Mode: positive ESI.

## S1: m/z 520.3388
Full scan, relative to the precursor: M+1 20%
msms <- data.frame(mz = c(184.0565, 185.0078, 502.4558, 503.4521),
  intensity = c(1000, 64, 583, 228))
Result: Tentative composition C26H51NO7P+. This scan alone may not settle the call. Retention time: 81.7 min. Collision energy 35.

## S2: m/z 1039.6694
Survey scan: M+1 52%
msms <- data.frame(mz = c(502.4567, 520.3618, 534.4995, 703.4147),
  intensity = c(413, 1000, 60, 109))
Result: Tentative composition C52H101N2O14P2+. This ion alone may not settle the call. Much of the strong signal is not assigned to this ion. Retention time: 81.7 min. Collision energy 35.

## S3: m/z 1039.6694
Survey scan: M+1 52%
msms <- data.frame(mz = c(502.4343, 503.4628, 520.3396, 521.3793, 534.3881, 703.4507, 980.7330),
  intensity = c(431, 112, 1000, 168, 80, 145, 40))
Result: Tentative composition C52H101N2O14P2+. This ion alone may not settle the call. Much of the strong signal is not assigned to this ion. Retention time: 81.7 min. Collision energy 35.

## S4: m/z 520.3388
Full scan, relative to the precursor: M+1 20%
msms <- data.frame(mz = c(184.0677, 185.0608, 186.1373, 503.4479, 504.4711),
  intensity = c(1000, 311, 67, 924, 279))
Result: Tentative composition C26H51NO7P+. Much of the strong signal is not assigned to this ion. Retention time: 81.7 min. Collision energy 35.

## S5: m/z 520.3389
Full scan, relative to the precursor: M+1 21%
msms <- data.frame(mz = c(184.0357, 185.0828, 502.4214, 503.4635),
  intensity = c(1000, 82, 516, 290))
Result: Tentative composition C26H51NO7P+. This scan alone may not settle the call. Retention time: 81.7 min. Collision energy 35.

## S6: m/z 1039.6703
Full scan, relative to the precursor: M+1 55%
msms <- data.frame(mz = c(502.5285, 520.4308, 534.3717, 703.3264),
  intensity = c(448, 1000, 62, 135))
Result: Tentative composition C52H101N2O14P2+. This ion alone may not settle the call. Much of the strong signal is not assigned to this ion. Retention time: 81.7 min. Collision energy 35.

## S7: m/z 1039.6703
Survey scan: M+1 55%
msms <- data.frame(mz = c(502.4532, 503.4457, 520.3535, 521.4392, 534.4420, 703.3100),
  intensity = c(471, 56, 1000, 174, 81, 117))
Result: Tentative composition C52H101N2O14P2+. This ion alone may not settle the call. Much of the strong signal is not assigned to this ion. Retention time: 81.7 min. Collision energy 35.

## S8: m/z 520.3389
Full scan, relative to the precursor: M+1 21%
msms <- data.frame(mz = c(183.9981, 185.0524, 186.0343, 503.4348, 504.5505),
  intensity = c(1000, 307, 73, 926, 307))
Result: Tentative composition C26H51NO7P+. This scan alone may not settle the call. Much of the strong signal is not assigned to this ion. Retention time: 81.7 min. Collision energy 35.

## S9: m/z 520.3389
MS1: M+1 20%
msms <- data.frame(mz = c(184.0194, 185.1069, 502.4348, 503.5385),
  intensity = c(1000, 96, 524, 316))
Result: Tentative composition C26H51NO7P+. This scan alone may not settle the call. Much of the strong signal is not assigned to this ion. Retention time: 81.7 min. Collision energy 35.

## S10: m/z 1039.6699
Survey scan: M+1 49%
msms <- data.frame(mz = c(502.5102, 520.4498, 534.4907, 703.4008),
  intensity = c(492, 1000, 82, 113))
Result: Tentative composition C52H101N2O14P2+. This ion alone may not settle the call. Much of the strong signal is not assigned to this ion. Retention time: 81.7 min. Collision energy 35.

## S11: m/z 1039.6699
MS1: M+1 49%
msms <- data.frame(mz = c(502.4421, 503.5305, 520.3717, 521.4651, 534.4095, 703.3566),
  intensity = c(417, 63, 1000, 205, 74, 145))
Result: Tentative composition C52H101N2O14P2+. This ion alone may not settle the call. Much of the strong signal is not assigned to this ion. Retention time: 81.7 min. Collision energy 35.

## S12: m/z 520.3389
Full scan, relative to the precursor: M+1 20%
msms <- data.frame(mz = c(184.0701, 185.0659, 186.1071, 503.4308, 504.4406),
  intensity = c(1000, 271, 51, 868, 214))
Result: Tentative composition C26H51NO7P+. Retention time: 81.7 min. Collision energy 35.

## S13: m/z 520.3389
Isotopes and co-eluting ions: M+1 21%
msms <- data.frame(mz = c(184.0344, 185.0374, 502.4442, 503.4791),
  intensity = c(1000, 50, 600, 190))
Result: Tentative composition C26H51NO7P+. This scan alone may not settle the call. Much of the strong signal is not assigned to this ion. Retention time: 81.7 min. Collision energy 35.

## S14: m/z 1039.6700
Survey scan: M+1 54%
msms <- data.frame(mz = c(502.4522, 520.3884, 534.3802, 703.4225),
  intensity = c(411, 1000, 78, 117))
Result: Tentative composition C52H101N2O14P2+. This ion alone may not settle the call. Much of the strong signal is not assigned to this ion. Retention time: 81.8 min. Collision energy 35.

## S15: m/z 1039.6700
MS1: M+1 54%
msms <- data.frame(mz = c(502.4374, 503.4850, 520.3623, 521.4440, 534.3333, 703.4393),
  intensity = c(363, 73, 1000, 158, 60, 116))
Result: Tentative composition C52H101N2O14P2+. This ion alone may not settle the call. Much of the strong signal is not assigned to this ion. Retention time: 81.8 min. Collision energy 35.

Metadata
Listed for the study as a whole: Petroselinum crispum, blank sample
MS platform: LTQ-FT (Thermo Fisher Scientific)
Sample: organism: Petroselinum crispum; treatment: cultivation shelf grown; cultivar: Paramount; tissue: root
Title: LC-MS analysis of parsley
